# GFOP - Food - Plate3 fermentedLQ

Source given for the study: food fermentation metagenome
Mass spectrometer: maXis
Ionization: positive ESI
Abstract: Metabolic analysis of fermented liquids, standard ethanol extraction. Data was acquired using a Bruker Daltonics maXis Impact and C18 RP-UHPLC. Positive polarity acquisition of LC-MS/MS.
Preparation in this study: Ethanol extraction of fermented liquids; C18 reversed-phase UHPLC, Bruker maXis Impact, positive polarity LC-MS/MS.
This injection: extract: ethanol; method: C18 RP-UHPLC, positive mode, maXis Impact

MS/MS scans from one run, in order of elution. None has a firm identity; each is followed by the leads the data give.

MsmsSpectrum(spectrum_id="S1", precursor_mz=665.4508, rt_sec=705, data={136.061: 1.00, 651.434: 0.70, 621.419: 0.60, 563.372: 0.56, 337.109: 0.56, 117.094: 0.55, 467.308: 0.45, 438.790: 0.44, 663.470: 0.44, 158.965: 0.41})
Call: Best ion formula, uncertain: C42H64O4P+. The selected precursor is its M+2 isotope peak.

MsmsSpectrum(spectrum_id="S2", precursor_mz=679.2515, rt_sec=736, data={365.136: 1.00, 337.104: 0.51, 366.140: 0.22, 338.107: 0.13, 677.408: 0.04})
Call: Candidate ion formulas, none certain: C38H40NaO10+ 0.10.

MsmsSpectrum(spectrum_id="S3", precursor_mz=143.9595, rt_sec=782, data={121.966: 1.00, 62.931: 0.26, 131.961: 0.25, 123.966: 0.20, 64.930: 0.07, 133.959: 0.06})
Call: Reads as inorganic or metal-containing ion.

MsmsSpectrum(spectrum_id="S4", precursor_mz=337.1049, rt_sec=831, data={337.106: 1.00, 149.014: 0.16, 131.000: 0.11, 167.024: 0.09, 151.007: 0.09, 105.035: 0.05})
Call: The ion is C18H18NaO5+. This ion alone may not settle the call.
